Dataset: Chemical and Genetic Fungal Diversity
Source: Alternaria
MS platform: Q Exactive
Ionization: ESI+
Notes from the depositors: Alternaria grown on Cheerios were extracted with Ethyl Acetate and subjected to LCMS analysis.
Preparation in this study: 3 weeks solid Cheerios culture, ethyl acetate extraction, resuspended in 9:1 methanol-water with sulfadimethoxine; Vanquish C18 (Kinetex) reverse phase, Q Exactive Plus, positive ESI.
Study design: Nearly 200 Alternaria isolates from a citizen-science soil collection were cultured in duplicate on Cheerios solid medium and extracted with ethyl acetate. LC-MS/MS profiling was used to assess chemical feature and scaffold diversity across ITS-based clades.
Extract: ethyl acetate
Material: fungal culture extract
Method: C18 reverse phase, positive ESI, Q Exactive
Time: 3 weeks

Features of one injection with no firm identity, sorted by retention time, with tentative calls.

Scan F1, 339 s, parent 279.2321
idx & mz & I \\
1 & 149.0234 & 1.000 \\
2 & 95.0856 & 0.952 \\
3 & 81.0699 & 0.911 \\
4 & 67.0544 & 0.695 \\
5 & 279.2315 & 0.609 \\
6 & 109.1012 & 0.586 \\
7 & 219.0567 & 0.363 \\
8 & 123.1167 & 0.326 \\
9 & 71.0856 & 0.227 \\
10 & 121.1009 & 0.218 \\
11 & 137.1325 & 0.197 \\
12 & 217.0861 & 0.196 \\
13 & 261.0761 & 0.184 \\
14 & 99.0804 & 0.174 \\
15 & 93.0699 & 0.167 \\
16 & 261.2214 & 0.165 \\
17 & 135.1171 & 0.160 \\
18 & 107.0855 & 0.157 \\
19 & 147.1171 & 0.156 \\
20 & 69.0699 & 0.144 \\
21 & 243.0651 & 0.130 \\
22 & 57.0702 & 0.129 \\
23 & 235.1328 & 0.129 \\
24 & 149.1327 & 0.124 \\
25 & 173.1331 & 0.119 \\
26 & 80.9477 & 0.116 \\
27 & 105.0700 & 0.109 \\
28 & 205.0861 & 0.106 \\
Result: Composition C18H31O2+; not identified further. Confidence 1.00.
Annotated peaks: 57.0702 C4H9+; 67.0544 C5H7+; 69.0699 C5H9+; 71.0856 C5H11+; 81.0699 C6H9+; 93.0699 C7H9+; 95.0856 C7H11+; 99.0804 C6H11O+; 105.0700 C8H9+; 107.0855 C8H11+; 109.1012 C8H13+; 121.1009 C9H13+; 123.1167 C9H15+; 135.1171 C10H15+; 137.1325 C10H17+; 147.1171 C11H15+; 149.1327 C11H17+; 261.2214 C18H29O+; 279.2315 C18H31O2+ precursor

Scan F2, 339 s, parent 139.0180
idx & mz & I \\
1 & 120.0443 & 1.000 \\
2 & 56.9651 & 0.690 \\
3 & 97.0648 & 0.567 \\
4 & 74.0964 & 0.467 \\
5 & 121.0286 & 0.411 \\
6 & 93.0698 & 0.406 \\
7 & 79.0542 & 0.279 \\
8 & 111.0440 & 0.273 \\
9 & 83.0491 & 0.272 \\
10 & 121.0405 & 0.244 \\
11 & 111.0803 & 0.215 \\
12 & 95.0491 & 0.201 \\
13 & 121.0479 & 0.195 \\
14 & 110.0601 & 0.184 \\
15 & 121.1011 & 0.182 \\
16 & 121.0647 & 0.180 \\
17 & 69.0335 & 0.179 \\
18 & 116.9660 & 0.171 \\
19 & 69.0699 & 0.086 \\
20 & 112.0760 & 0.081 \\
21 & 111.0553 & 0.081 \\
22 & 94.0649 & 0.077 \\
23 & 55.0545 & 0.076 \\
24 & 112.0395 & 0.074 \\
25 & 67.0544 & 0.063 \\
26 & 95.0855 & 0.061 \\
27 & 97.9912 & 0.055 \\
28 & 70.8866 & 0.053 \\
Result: Reads as calcium adduct ion (CaC4H7N2O+). A better scan would help confirm this. Confidence 0.77.

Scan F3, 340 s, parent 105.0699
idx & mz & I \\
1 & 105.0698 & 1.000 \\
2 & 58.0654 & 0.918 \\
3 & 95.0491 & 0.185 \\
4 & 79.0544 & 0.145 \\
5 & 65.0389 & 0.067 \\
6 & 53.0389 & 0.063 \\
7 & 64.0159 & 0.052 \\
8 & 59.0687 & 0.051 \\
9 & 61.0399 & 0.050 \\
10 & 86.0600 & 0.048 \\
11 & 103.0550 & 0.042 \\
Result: Composition C8H9+; not identified further.

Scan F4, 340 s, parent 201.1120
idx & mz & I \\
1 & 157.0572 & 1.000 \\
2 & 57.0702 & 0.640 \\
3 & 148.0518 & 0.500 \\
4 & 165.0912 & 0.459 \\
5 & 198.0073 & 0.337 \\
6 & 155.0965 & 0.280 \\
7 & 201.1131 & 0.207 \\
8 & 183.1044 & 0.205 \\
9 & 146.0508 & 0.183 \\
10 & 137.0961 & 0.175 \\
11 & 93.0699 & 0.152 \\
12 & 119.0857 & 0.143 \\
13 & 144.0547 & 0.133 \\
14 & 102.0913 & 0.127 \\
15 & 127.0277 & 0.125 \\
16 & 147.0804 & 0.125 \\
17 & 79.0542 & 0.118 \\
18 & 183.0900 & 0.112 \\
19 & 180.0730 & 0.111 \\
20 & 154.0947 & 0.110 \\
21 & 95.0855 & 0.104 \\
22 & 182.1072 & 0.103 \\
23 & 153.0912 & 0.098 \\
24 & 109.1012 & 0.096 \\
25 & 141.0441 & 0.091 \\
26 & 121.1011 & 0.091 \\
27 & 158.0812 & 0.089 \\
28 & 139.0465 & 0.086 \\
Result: Ion C10H17O4+, likely [M+H]+ of C10H16O4; structure open.

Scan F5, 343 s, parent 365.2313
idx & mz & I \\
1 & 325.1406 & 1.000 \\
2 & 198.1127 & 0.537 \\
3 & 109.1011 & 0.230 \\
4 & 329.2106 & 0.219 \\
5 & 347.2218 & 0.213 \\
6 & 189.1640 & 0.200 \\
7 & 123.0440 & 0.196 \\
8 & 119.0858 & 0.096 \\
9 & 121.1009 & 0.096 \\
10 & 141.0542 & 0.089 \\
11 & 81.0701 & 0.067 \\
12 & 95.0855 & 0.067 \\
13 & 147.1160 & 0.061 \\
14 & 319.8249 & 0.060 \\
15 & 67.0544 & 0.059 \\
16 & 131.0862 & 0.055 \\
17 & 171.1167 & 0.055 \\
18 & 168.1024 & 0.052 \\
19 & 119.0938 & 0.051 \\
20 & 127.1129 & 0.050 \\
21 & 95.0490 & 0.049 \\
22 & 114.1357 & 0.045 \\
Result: Ion C21H33O5+, likely [M+H]+ of C21H32O5; structure open. Much of the strong signal is not assigned to this ion.

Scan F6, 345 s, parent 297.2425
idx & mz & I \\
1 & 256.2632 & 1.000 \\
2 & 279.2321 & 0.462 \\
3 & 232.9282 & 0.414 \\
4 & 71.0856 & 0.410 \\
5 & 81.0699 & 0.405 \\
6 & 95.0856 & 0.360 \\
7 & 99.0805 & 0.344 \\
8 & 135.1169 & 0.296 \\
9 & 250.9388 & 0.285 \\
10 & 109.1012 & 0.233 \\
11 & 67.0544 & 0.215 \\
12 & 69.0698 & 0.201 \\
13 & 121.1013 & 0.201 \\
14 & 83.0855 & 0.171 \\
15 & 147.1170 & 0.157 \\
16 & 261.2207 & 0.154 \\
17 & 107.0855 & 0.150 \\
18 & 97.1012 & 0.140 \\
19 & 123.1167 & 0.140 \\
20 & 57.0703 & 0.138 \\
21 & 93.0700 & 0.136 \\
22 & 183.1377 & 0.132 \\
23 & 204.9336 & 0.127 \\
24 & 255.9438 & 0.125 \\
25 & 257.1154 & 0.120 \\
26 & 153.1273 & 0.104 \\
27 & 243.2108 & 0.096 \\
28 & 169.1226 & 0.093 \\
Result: Composition C18H33O3+; not identified further. Confidence 1.00.
Annotated peaks: 57.0703 C4H9+; 67.0544 C5H7+; 69.0698 C5H9+; 71.0856 C5H11+; 81.0699 C6H9+; 83.0855 C6H11+; 93.0700 C7H9+; 95.0856 C7H11+; 97.1012 C7H13+; 99.0805 C6H11O+; 107.0855 C8H11+; 109.1012 C8H13+; 121.1013 C9H13+; 123.1167 C9H15+; 135.1169 C10H15+; 147.1170 C11H15+; 153.1273 C10H17O+; 169.1226 C10H17O2+; 183.1377 C11H19O2+; 243.2108 C18H27+; 261.2207 C18H29O+; 279.2321 C18H31O2+

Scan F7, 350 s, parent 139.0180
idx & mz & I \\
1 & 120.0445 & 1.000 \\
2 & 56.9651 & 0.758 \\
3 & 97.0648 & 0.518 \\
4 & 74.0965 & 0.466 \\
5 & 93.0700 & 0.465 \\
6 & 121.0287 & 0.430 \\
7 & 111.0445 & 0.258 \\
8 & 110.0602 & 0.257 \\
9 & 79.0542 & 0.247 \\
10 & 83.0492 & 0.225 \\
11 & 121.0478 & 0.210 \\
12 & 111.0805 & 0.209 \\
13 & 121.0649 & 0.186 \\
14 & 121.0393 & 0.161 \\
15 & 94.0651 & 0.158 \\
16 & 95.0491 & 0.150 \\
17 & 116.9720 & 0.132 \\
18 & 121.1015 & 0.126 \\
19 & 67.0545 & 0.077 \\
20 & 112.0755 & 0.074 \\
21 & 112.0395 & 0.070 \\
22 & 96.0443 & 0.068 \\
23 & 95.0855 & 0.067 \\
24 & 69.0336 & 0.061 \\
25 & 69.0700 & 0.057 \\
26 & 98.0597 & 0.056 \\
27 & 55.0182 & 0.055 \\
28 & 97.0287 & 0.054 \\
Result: Reads as calcium adduct ion (CaC4H7N2O+). A better scan would help confirm this. Confidence 0.77.

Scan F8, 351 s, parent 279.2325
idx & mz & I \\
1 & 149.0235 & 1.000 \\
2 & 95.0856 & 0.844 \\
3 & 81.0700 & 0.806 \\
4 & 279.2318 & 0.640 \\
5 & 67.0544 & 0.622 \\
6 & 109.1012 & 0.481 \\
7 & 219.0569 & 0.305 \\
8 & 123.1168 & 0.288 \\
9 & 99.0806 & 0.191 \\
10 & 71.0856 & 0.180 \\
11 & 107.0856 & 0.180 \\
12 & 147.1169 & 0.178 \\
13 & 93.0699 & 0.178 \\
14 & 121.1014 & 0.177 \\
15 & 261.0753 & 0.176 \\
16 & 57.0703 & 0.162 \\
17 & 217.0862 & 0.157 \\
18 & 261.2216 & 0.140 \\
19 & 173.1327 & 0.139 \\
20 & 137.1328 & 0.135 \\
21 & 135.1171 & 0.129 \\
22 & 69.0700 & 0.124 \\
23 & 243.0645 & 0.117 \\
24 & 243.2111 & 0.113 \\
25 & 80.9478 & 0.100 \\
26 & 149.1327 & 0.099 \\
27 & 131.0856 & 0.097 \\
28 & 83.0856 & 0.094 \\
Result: Composition C18H31O2+; not identified further. Confidence 1.00.
Annotated peaks: 57.0703 C4H9+; 67.0544 C5H7+; 69.0700 C5H9+; 71.0856 C5H11+; 81.0700 C6H9+; 83.0856 C6H11+; 93.0699 C7H9+; 95.0856 C7H11+; 99.0806 C6H11O+; 107.0856 C8H11+; 109.1012 C8H13+; 121.1014 C9H13+; 123.1168 C9H15+; 131.0856 C10H11+; 135.1171 C10H15+; 137.1328 C10H17+; 147.1169 C11H15+; 149.1327 C11H17+; 243.2111 C18H27+; 261.2216 C18H29O+; 279.2318 C18H31O2+ precursor

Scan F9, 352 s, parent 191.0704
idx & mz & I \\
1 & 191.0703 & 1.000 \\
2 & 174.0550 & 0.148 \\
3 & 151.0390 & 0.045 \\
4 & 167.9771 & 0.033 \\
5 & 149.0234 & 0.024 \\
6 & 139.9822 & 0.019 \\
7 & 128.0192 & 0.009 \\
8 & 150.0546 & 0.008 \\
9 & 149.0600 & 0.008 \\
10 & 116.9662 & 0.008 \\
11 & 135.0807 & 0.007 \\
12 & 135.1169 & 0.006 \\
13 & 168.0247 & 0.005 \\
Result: Tentative composition C11H11O3+. Possibly formed in the source.

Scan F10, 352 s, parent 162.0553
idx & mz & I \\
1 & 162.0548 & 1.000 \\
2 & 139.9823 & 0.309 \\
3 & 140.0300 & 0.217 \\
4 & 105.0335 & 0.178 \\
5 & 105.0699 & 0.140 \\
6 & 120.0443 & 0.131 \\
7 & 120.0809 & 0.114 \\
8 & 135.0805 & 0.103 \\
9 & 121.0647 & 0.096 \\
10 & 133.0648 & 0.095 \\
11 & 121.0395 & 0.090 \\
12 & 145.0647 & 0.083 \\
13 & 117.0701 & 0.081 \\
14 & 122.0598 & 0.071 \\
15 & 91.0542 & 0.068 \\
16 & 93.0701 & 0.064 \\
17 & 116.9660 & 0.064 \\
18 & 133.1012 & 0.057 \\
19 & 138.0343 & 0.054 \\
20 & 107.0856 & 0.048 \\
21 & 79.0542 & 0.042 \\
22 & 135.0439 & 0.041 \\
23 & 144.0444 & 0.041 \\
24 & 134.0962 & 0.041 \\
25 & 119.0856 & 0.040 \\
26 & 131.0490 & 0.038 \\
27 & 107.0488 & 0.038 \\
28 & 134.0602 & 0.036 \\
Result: Tentative composition C9H8NO2+.

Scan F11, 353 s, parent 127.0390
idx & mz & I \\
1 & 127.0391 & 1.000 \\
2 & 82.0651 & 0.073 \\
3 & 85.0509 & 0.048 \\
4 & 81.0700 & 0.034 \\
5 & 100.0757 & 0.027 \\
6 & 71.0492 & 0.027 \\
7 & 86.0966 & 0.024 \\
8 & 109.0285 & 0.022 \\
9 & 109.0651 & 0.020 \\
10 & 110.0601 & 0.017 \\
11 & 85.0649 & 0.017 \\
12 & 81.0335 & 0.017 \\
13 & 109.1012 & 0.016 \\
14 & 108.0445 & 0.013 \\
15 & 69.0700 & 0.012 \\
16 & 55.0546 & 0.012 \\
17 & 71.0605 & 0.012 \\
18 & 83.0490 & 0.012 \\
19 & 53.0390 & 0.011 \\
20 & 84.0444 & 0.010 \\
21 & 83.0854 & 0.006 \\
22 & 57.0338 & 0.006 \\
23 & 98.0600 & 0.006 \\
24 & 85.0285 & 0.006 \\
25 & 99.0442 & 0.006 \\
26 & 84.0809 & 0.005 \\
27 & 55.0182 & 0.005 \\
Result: Losses from the precursor: H2O to 109.0285, CO2 to 83.0490, CH2O2 to 81.0335, C2H2O3 to 53.0390. Fragments with one fitting formula: 109.0285 C6H5O2+, 99.0442 C5H7O2+, 85.0285 C4H5O2+, 83.0490 C5H7O+, 81.0335 C5H5O+, 71.0492 C4H7O+, 57.0338 C3H5O+, 55.0546 C4H7+, 55.0182 C3H3O+, 53.0390 C4H5+.

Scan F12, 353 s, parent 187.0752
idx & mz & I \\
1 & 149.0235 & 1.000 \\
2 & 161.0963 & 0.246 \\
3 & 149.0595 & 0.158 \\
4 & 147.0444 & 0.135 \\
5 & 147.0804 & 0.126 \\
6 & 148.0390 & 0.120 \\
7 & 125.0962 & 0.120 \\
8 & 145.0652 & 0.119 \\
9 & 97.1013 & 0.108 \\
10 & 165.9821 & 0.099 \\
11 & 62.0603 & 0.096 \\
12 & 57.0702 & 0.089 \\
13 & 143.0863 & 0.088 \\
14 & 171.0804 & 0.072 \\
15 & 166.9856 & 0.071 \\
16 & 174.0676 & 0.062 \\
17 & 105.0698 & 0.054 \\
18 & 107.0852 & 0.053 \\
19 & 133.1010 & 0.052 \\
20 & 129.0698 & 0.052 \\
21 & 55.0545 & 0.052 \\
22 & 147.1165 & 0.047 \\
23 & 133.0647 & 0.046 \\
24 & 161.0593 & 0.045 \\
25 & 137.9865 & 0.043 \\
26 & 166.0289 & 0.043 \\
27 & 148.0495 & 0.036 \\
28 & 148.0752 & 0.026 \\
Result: Composition C12H11O2+; not identified further. A better scan would help confirm this. Much of the strong signal is not assigned to this ion.

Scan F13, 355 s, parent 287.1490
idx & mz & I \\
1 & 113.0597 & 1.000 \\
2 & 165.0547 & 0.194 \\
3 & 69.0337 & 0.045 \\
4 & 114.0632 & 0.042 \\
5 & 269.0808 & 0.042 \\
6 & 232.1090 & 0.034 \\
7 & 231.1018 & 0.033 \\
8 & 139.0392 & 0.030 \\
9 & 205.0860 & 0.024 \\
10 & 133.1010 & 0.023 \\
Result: Tentatively C=C(C)C(=O)OCCOCCOCCOC(=O)C(=C)C (C14H22O6, [M+H]+). Confidence 0.69.
Annotated peaks: 69.0337 C4H5O+; 113.0597 C6H9O2+
Structure candidates for C14H22O6 [M+H]+, most likely first: C=C(C)C(=O)OCCOCCOCCOC(=O)C(=C)C 0.69; none of these 0.31

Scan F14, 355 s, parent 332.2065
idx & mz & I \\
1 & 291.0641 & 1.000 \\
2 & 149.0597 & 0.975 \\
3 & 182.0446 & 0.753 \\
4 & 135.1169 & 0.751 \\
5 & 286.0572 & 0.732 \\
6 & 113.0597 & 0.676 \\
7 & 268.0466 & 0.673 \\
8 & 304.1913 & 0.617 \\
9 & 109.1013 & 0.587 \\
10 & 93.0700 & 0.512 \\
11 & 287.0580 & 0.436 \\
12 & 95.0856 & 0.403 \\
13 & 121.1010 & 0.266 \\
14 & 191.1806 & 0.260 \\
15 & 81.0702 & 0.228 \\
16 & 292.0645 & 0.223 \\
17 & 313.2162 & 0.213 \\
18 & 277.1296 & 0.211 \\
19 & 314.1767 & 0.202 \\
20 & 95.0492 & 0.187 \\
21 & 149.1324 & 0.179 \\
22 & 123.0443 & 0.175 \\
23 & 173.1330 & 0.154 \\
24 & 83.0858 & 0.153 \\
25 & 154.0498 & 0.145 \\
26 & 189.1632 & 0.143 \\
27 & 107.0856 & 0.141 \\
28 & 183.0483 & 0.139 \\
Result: Tentative composition C16H30NO6+. The call may need more than this one scan. Confidence 0.61.
Annotated peaks: 81.0702 C6H9+; 83.0858 C6H11+; 93.0700 C7H9+; 95.0492 C6H7O+; 95.0856 C7H11+; 107.0856 C8H11+; 109.1013 C8H13+; 113.0597 C6H9O2+; 121.1010 C9H13+; 123.0443 C7H7O2+; 135.1169 C10H15+; 149.0597 C9H9O2+; 149.1324 C11H17+; 154.0498 C7H8NO3+; 173.1330 C13H17+; 182.0446 C8H8NO4+; 189.1632 C14H21+

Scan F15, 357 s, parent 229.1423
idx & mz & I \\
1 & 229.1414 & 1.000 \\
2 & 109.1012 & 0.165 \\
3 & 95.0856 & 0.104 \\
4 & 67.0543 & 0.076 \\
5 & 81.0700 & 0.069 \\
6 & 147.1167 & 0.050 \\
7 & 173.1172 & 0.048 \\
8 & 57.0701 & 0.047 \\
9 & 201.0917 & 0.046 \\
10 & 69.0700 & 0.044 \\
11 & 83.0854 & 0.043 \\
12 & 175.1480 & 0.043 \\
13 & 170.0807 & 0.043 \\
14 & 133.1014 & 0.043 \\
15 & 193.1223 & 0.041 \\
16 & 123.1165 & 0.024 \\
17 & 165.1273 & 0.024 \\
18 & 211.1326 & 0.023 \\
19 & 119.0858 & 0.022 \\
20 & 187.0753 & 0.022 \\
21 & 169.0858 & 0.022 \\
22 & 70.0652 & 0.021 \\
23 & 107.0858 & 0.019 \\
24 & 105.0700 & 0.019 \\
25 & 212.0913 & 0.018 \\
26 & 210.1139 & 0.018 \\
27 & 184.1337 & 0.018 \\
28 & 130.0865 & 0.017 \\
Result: Losses from the precursor: H2O to 211.1326, 2 H2O to 193.1223, CH2O2 + H2O to 165.1273, C6H10O4 to 83.0854. Fragments with one fitting formula: 173.1172 C9H17O3+, 165.1273 C11H17O+, 123.1165 C9H15+, 109.1012 C8H13+, 107.0858 C8H11+, 95.0856 C7H11+, 83.0854 C6H11+, 81.0700 C6H9+, 70.0652 C4H8N+, 69.0700 C5H9+, 67.0543 C5H7+, 57.0701 C4H9+.

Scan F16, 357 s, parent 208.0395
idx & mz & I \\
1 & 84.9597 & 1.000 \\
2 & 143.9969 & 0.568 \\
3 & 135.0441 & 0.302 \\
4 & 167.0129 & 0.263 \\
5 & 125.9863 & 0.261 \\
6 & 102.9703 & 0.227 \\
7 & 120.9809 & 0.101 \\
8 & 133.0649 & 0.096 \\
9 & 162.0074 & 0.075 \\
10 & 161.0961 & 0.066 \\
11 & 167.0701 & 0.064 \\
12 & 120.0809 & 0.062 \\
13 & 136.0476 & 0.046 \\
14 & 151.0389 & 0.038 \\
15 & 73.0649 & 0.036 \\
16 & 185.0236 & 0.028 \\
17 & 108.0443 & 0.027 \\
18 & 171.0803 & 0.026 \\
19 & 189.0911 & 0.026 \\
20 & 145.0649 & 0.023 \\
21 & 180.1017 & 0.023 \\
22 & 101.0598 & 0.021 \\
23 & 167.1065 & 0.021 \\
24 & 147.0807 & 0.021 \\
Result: Likely inorganic or metal-containing ion. A better scan would help confirm this. Confidence 0.78.

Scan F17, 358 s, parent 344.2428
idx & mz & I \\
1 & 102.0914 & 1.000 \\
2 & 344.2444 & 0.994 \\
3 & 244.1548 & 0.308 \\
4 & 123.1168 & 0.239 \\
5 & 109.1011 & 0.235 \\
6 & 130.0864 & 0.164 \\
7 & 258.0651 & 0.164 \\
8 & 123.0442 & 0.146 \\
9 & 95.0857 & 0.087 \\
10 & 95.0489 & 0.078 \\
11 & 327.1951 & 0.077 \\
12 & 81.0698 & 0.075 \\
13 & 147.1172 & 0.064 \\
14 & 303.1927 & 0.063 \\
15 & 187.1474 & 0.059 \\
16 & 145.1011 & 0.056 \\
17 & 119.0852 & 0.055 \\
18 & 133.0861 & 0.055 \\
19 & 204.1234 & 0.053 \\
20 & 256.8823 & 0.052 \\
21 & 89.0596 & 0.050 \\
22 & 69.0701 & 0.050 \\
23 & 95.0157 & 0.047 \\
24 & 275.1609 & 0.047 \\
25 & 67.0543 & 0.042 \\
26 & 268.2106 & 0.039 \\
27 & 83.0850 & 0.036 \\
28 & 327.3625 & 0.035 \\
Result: Tentative composition C18H34NO5+. Confidence 0.61.
Annotated peaks: 67.0543 C5H7+; 69.0701 C5H9+; 81.0698 C6H9+; 95.0489 C6H7O+; 95.0857 C7H11+; 102.0914 C5H12NO+; 109.1011 C8H13+; 119.0852 C9H11+; 123.0442 C7H7O2+; 123.1168 C9H15+; 130.0864 C6H12NO2+; 145.1011 C11H13+; 147.1172 C11H15+; 187.1474 C14H19+; 204.1234 C9H18NO4+; 244.1548 C12H22NO4+; 344.2444 C18H34NO5+ precursor

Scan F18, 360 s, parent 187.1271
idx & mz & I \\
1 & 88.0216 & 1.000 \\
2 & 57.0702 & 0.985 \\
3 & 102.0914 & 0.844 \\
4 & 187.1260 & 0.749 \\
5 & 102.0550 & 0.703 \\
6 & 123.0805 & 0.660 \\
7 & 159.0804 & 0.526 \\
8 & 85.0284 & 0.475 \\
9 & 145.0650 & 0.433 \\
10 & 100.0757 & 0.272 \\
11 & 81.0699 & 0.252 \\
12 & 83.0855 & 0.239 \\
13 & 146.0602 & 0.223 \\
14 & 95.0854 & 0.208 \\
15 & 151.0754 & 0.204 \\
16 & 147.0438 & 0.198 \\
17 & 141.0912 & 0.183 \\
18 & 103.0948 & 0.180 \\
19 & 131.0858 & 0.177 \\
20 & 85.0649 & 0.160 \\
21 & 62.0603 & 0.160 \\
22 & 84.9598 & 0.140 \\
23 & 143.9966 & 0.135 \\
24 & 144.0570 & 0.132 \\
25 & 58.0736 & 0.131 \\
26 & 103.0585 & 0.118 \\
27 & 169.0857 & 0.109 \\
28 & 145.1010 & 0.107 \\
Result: Fragments with one fitting formula: 95.0854 C7H11+, 83.0855 C6H11+, 81.0699 C6H9+, 57.0702 C4H9+.

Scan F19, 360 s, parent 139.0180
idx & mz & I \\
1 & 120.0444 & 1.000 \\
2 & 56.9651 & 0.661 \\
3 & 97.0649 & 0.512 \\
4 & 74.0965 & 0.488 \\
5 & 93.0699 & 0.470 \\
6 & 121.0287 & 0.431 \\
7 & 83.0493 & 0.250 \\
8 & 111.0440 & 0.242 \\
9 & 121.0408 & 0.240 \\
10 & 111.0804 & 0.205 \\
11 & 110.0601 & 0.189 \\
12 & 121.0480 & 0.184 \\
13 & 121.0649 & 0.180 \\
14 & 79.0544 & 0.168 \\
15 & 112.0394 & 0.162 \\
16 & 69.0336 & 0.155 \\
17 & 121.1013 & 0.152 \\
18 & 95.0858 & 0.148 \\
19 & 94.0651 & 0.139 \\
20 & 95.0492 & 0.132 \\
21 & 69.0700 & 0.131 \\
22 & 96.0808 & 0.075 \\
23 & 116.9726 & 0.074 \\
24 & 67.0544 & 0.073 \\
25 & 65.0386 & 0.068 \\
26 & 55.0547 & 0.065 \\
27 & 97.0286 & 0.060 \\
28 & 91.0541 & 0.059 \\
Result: Fragments with one fitting formula: 65.0386 C5H5+, 55.0547 C4H7+.
